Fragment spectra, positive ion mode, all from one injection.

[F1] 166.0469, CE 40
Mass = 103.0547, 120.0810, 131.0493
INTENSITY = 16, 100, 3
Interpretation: No confident match or formula. The spectrum may be mixed. Eluted at 7.0 min.

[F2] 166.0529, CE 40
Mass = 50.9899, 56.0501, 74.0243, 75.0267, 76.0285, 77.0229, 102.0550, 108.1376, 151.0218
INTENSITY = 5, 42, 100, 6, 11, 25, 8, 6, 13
ion = H3OS+ loss of C5H9NO2, C3H6N+ loss of C2H6O3S, C2H4NO2+ loss of C3H8OS, -, -, C2H5O3+ loss of C3H7NS, C4H8NO2+ from *CCC(N)C(=O)O, -, -
Interpretation: [M+H]+ of C5H11NO3S, probably Methionine sulfoxide, C[S+]([O-])CCC(N)C(=O)O. Estimated probability 0.79. Eluted at 9.9 min.
Candidates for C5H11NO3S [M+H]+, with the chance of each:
  Methionine sulfoxide, C[S+]([O-])CCC(N)C(=O)O: 0.79
  other: 0.21

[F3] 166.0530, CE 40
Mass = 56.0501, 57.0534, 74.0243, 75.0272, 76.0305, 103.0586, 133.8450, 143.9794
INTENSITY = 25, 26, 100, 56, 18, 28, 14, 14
ion = C3H6N+ loss of C2H6O3S, -, C2H4NO2+ loss of C3H8OS, C3H7S+ loss of C2H5NO3, -, -, -, -
Interpretation: [M+H]+ of C5H11NO3S, probably Methionine sulfoxide, C[S+]([O-])CCC(N)C(=O)O. Likely class: Carboxylic acids and derivatives. Estimated probability 0.70. Eluted at 9.8 min.
Candidates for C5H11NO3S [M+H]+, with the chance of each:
  Methionine sulfoxide, C[S+]([O-])CCC(N)C(=O)O: 0.70
  other: 0.30

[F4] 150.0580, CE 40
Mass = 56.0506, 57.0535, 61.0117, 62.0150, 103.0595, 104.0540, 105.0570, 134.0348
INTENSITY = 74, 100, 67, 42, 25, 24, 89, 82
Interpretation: Composition C5H12NO2S+; not identified further. This scan alone may not settle the call. Much of the strong signal is not assigned to this ion. Eluted at 8.0 min.

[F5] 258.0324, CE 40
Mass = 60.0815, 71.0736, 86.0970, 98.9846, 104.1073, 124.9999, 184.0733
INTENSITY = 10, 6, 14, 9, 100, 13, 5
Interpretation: Unknown. The spectrum may be mixed. Eluted at 10.5 min.

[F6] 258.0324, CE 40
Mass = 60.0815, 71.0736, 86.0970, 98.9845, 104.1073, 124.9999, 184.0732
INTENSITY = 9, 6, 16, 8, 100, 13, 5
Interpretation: Not annotated. The spectrum may be mixed. Eluted at 10.5 min.

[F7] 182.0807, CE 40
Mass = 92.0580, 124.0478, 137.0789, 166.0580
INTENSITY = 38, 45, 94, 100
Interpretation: Composition C9H12NO3+; not identified further. This scan alone may not settle the call. Much of the strong signal is not assigned to this ion. Eluted at 9.2 min.

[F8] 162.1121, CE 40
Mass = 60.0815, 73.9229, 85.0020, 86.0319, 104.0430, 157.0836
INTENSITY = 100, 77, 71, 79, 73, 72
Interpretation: Composition C7H16NO3+; not identified further. Much of the strong signal is not assigned to this ion. Eluted at 9.5 min.

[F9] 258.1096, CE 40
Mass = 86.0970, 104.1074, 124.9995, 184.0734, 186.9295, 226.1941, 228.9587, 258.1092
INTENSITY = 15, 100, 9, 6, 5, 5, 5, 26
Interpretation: Ranked ion formulas (unconfirmed): C8H21NO6P+ (62% of fragment height). If C8H21NO6P+: assigned ions: 184.0734 C5H15NO4P+, 124.9995 C2H6O4P+, 104.1074 C5H14NO+, 86.0970 C5H12N+. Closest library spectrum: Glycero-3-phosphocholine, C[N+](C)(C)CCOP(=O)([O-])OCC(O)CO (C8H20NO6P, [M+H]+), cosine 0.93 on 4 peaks; too weak to name it. Eluted at 10.3 min.

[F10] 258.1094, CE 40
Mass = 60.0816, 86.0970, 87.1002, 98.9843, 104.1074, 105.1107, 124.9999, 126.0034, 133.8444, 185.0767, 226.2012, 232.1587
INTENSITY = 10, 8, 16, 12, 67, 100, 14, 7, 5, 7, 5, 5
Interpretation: Composition C8H21NO6P+; not identified further. Much of the strong signal is not assigned to this ion. Eluted at 10.4 min.

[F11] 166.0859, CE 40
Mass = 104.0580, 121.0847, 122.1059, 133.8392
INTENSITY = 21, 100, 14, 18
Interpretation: Composition C9H12NO2+; not identified further. Much of the strong signal is not assigned to this ion. Eluted at 6.6 min.

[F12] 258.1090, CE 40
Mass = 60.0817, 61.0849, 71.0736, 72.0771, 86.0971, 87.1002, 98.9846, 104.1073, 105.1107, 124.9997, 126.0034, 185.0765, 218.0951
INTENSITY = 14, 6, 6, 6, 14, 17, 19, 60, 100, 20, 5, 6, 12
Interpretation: Composition C8H21NO6P+; not identified further. Much of the strong signal is not assigned to this ion. Eluted at 10.5 min.

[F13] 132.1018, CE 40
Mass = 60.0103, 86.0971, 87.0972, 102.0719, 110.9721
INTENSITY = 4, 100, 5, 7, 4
ion = -, C5H12N+ loss of CH2O2, -, -, -
Interpretation: C6H14NO2+; most likely C6H13NO2 as [M+H]+. No structure assigned. Likely class: Carboxylic acids and derivatives. Estimated probability 0.77. Eluted at 7.1 min.
Candidates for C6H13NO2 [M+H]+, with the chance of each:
  Leucine, CC(C)CC(N)C(=O)O: 0.27
  other: 0.73

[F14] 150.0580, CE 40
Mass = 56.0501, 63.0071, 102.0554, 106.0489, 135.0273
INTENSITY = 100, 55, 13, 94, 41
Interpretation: Methionine, CSCCC(N)C(=O)O; C5H11NO2S, [M+H]+. No standard was run. Much of the strong signal is not assigned to this ion. Eluted at 7.9 min.

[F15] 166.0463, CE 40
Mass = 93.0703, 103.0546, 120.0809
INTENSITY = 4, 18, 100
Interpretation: No confident match or formula. The spectrum may be mixed. Eluted at 6.9 min.

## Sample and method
Instrument: Thermo Q Exactive Orbitrap
Run type: medium control
Material: DMEM with 10% fetal bovine serum
Sample: chromatography: HILIC; SeQuant ZIC-pHILIC 5um polymer, 150x2.1mm; group: +DON
Dataset: Identifying a tryptophan derivative in hydrogen peroxide-treated cell culture medium
Repository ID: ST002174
